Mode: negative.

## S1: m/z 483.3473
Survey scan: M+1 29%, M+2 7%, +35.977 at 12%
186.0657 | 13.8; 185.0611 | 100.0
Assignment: C31H47O4-; most likely C31H48O4 as [M-H]-. No structure assigned. Class: Prenol lipids. A better scan would help confirm this. Retention time: 669 s.
Fragment ions: 185.0611 C12H9O2-

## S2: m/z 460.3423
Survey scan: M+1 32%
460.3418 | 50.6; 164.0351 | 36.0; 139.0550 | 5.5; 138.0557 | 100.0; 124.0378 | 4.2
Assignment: Tentative composition C28H46NO4-. Retention time: 677 s.
Possible structures for C28H47NO4 [M-H]- (probability): 0.45 CC(=CCOC(=O)CCC1=C(C)C(O)=NC1=O)CCCC(C)CCCC(C)CCCC(C)C; 0.55 other
Fragment ions: 138.0557 C7H8NO2-; 139.0550 C11H7-; 164.0351 C8H6NO3-; 460.3418 C28H46NO4- (precursor)

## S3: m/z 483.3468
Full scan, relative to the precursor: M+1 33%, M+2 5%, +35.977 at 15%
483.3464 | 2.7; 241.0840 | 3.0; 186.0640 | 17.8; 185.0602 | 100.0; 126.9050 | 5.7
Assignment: Composition C31H47O4-; not identified further. A better scan would help confirm this. Retention time: 677 s.
Fragment ions: 185.0602 C12H9O2-; 483.3464 C31H47O4- (precursor)

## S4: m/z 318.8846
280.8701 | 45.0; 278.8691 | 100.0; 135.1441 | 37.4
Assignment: Reads as inorganic or metal-containing ion. A better scan would help confirm this. Retention time: 695 s.

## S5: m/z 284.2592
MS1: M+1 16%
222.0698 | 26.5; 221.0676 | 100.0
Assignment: Tentative composition C17H34NO2-. A better scan would help confirm this. Much of the strong signal is not assigned to this ion. Retention time: 674 s.

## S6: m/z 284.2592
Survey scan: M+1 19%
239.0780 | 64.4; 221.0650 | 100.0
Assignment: Tentative composition C17H34NO2-. A better scan would help confirm this. Much of the strong signal is not assigned to this ion. Retention time: 681 s.

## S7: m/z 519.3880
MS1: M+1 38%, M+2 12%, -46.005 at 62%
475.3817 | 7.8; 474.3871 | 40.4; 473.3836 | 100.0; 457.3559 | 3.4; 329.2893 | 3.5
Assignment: Tentative composition C28H55O8-. Retention time: 674 s.
Fragment ions: 473.3836 C27H53O6- loss of CH2O2

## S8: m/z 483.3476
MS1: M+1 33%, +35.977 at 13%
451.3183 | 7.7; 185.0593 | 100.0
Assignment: Composition C31H47O4-; not identified further. A better scan would help confirm this. Retention time: 679 s.

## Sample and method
Organism: Asparagopsis taxiformis
Instrument: Bruker timsTOF
Study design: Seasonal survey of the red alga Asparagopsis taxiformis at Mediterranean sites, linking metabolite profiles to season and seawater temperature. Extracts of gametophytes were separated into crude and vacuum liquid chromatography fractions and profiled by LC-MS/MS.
This injection: material: gametophyte thalli; time: Summer; extract: crude extract; sampling year: 2021; sample source: sample
Data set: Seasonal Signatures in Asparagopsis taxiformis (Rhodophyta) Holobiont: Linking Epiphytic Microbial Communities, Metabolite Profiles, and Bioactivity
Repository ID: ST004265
